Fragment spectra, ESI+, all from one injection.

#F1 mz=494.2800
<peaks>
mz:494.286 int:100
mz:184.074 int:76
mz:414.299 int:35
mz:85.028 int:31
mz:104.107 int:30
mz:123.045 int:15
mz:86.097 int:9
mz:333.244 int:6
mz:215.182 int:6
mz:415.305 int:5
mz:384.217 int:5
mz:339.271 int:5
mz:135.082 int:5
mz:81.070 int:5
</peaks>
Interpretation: Low-mass fragments fit 123.045 C7H7O2+, 104.107 C5H14NO+, 86.097 C5H12N+, 85.028 C4H5O2+, 81.070 C6H9+. Often a marker: 104.107 (choline); isomers are possible. No formula scored well. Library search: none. It comes off at 4.4 min.

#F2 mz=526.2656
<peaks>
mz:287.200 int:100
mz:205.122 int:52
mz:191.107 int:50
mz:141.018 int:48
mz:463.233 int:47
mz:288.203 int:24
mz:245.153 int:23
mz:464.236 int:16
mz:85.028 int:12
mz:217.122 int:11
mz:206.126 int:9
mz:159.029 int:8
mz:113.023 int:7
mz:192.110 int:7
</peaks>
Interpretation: Likely formula C26H36O10 ([M+NH4]+, ion C26H40NO10+). Confidence 0.88. It comes off at 4.5 min.
Peak assignments: m/z 85.028 C4H5O2+; m/z 113.023 C5H5O3+; m/z 141.018 C6H5O4+; m/z 159.029 C6H7O5+; m/z 191.107 C12H15O2+; m/z 205.122 C13H17O2+; m/z 217.122 C14H17O2+; m/z 245.153 C16H21O2+; m/z 287.200 C19H27O2+; m/z 463.233 C25H35O8+

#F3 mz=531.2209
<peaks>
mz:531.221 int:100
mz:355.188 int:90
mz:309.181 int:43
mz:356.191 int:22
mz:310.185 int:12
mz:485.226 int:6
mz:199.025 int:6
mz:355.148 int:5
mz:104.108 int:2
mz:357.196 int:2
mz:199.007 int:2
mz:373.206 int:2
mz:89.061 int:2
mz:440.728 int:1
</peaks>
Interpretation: Likely formula C26H36O10 ([M+Na]+, ion C26H36NaO10+). Confidence 0.89. It comes off at 4.5 min.
Peak assignments: m/z 199.025 C8H7O6+; m/z 309.181 C19H26NaO2+; m/z 355.188 C20H28NaO4+; m/z 531.221 precursor

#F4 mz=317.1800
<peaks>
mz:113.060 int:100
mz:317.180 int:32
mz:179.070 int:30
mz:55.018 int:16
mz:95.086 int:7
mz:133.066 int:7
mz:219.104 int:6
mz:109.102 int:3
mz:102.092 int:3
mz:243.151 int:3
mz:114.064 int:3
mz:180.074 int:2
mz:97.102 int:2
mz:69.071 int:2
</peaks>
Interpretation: Low-mass fragments fit 95.086 C7H11+, 55.018 C3H3O+. No formula scored well. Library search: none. It comes off at 4.6 min.

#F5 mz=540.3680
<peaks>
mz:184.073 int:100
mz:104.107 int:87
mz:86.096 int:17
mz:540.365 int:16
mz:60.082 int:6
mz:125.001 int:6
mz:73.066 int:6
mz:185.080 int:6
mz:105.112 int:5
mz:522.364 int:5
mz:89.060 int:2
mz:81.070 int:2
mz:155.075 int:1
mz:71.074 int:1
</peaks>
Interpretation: Likely formula C26H54NO8P ([M+H]+, ion C26H55NO8P+). Likely class: Glycerophospholipids. Confidence 0.93. It comes off at 4.6 min.
Peak assignments: m/z 60.082 C3H10N+; m/z 73.066 C4H9O+; m/z 86.096 C5H12N+; m/z 104.107 C5H14NO+; m/z 184.073 C5H15NO4P+; m/z 185.080 C9H13O4+; m/z 540.365 precursor

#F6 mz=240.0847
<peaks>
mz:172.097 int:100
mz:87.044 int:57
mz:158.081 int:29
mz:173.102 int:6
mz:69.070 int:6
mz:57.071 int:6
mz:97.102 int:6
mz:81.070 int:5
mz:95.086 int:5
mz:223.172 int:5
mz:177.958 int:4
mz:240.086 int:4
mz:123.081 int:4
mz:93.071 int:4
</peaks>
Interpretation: Likely formula C11H13NO5 ([M+H]+, ion C11H14NO5+). Confidence 0.72. It comes off at 4.6 min.
Peak assignments: m/z 57.071 C4H9+; m/z 69.070 C5H9+; m/z 81.070 C6H9+; m/z 87.044 C4H7O2+; m/z 95.086 C7H11+; m/z 158.081 C7H12NO3+; m/z 240.086 precursor

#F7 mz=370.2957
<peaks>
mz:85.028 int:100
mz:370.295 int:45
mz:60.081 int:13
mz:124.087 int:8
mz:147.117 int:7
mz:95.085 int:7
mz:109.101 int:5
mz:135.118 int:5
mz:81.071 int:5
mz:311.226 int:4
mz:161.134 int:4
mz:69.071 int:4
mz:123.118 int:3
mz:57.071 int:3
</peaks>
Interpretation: Likely formula C21H40NO4 ([M]+, ion C21H40NO4+). Confidence 0.87. It comes off at 4.6 min.
Peak assignments: m/z 60.081 C3H10N+; m/z 81.071 C6H9+; m/z 85.028 C4H5O2+; m/z 95.085 C7H11+; m/z 109.101 C8H13+; m/z 147.117 C11H15+; m/z 370.295 precursor

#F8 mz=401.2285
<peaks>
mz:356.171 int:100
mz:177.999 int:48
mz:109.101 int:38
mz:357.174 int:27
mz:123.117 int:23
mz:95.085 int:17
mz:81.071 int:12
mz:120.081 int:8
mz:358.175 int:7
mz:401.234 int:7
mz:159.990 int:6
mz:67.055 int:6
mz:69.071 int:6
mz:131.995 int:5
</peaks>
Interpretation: Neutral losses: C2H7N to 356.171. Low-mass fragments fit 123.117 C9H15+, 120.081 C8H10N+, 109.101 C8H13+, 95.085 C7H11+, 81.071 C6H9+, 69.071 C5H9+, 67.055 C5H7+. No formula scored well. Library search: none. It comes off at 4.7 min.

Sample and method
Organism: Homo sapiens
MS platform: Q Exactive
Preparation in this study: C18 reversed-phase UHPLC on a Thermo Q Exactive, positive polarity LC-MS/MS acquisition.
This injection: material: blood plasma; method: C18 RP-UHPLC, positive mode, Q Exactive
Data set: ONR HumanStudy
Keywords: Sleep
MassIVE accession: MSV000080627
